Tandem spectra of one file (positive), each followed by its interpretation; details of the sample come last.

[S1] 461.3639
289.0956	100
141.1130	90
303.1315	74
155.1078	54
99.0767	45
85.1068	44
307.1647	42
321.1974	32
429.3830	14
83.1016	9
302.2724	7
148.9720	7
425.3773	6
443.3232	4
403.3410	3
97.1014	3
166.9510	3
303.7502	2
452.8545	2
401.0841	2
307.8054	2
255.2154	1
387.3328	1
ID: The ion is C29H49O4+. A better scan would help confirm this. Much of the strong signal is not assigned to this ion. Observed at 16.0 min.

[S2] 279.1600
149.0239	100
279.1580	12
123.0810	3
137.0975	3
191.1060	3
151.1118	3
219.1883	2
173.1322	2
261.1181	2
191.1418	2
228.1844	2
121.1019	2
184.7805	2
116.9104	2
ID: [M+H]+ of C16H22O4; a weak lead is Dibutyl phthalate, CCCCOC(=O)c1ccccc1C(=O)OCCCC or something close to it. Observed at 16.1 min.
Peaks: m/z 149.0239 C8H5O3+ | m/z 279.1580 C16H23O4+ precursor
Candidates for C16H22O4 [M+H]+, with the chance of each: Dibutyl phthalate, CCCCOC(=O)c1ccccc1C(=O)OCCCC, p=0.50 | Diisobutyl phthalate, CC(C)COC(=O)c1ccccc1C(=O)OCC(C)C, p=0.07 | MEHP, CCCCC(CC)COC(=O)c1ccccc1C(=O)O, p=0.05 | none of these, p=0.38

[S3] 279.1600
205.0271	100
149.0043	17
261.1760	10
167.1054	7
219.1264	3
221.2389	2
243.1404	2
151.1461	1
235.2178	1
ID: The ion is C16H23O4+. A better scan would help confirm this. Much of the strong signal is not assigned to this ion. Observed at 16.1 min.

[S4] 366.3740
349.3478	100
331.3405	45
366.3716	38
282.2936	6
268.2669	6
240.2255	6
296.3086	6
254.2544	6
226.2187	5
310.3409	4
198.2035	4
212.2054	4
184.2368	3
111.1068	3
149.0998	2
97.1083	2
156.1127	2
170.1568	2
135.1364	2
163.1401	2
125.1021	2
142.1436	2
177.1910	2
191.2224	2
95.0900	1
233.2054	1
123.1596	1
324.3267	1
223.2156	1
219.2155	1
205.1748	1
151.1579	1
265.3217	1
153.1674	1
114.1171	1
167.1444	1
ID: Tentative composition C24H48NO+. Observed at 16.3 min.
Peaks: m/z 226.2187 C14H28NO+ | m/z 349.3478 C24H45O+ loss of NH3 | m/z 366.3716 C24H48NO+ precursor

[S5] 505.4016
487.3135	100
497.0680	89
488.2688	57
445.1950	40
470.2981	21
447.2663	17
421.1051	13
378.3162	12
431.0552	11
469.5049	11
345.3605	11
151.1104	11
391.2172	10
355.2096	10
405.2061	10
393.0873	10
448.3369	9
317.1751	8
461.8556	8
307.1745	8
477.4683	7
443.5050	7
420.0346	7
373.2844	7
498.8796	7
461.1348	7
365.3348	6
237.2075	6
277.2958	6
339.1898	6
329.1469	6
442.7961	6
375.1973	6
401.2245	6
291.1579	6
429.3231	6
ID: Tentative composition C30H53N2O4+. A better scan would help confirm this. Observed at 16.3 min.

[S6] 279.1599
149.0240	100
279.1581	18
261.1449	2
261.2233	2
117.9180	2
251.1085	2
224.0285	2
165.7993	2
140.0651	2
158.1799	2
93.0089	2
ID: Likely formula C16H22O4 ([M+H]+, ion C16H23O4+). A better scan would help confirm this. Observed at 16.3 min.
Peaks: m/z 149.0240 C8H5O3+ | m/z 279.1581 C16H23O4+ precursor
Candidates for C16H22O4 [M+H]+, with the chance of each: Dibutyl phthalate, CCCCOC(=O)c1ccccc1C(=O)OCCCC, p=0.31 | Diisobutyl phthalate, CC(C)COC(=O)c1ccccc1C(=O)OCC(C)C, p=0.06 | Octyl hydrogen phthalate, CCCCCCCCOC(=O)c1ccccc1C(=O)O, p=0.06 | none of these, p=0.57

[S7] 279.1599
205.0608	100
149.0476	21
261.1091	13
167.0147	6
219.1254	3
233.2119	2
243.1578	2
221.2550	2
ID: The ion is C16H23O4+. A better scan would help confirm this. Much of the strong signal is not assigned to this ion. Observed at 16.3 min.

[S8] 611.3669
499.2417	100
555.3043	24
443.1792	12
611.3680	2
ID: Tentative composition C40H52O3P+. Observed at 16.4 min.
Peaks: m/z 443.1792 C28H28O3P+ | m/z 499.2417 C32H36O3P+ | m/z 555.3043 C36H44O3P+ loss of C4H8 | m/z 611.3680 C40H52O3P+ precursor
Candidates for C40H51O3P [M+H]+, with the chance of each: CC(C)(C)c1ccc(OP(Oc2ccc(-c3ccccc3)cc2)Oc2ccc(C(C)(C)C)cc2C(C)(C)C)c(C(C)(C)C)c1 (in silico), p=0.10 | none of these, p=0.90

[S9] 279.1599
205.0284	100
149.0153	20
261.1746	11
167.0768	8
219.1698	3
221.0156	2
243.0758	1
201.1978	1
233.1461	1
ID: The ion is C16H23O4+. A better scan would help confirm this. Much of the strong signal is not assigned to this ion. Observed at 16.5 min.

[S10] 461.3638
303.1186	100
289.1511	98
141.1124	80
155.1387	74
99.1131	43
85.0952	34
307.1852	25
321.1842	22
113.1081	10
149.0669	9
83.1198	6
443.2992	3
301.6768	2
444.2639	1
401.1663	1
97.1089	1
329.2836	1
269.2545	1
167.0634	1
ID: The ion is C29H49O4+. A better scan would help confirm this. Much of the strong signal is not assigned to this ion. Observed at 16.5 min.

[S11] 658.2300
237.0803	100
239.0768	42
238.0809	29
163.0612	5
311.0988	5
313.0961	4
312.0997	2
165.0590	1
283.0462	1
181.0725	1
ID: Candidate ion formulas, none certain: C37H40NO6S2+, score 0.11. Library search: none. Observed at 16.6 min.

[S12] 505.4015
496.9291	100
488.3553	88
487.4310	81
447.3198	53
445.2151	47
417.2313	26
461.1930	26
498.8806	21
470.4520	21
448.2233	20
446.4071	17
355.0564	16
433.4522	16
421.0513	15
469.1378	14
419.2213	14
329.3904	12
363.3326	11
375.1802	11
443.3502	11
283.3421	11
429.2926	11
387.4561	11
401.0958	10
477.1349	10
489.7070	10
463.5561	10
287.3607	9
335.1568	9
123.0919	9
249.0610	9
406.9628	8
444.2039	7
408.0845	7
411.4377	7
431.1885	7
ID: Tentative composition C30H53N2O4+. A better scan would help confirm this. Observed at 16.6 min.

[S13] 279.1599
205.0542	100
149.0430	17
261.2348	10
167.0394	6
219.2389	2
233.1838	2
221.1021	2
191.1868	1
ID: The ion is C16H23O4+. A better scan would help confirm this. Much of the strong signal is not assigned to this ion. Observed at 16.6 min.

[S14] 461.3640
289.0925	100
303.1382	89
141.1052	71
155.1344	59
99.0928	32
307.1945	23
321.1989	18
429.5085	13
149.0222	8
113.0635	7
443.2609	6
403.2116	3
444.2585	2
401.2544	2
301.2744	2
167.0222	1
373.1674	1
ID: The ion is C29H49O4+. A better scan would help confirm this. Much of the strong signal is not assigned to this ion. Observed at 16.7 min.

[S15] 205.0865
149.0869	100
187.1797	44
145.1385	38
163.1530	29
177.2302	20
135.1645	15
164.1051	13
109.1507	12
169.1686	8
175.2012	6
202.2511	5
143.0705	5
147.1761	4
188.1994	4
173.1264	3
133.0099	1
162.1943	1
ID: Tentative composition C12H13O3+. A better scan would help confirm this. Much of the strong signal is not assigned to this ion. Observed at 16.9 min.

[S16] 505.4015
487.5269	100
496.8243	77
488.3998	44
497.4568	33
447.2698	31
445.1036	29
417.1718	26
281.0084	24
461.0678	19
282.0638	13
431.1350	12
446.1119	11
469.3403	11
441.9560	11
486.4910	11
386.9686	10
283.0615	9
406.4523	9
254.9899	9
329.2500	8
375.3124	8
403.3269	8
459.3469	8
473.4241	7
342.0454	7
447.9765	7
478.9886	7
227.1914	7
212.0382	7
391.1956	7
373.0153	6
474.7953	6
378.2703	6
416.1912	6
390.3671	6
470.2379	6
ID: Tentative composition C30H53N2O4+. A better scan would help confirm this. Observed at 17.0 min.

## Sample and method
Source: Homo sapiens
MS platform: LTQ Velos ETD
Study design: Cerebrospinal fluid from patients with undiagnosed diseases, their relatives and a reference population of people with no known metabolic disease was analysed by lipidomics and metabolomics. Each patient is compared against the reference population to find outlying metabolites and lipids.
Material: cerebrospinal fluid
Method: LC-MS/MS lipidomics, positive mode
Clinical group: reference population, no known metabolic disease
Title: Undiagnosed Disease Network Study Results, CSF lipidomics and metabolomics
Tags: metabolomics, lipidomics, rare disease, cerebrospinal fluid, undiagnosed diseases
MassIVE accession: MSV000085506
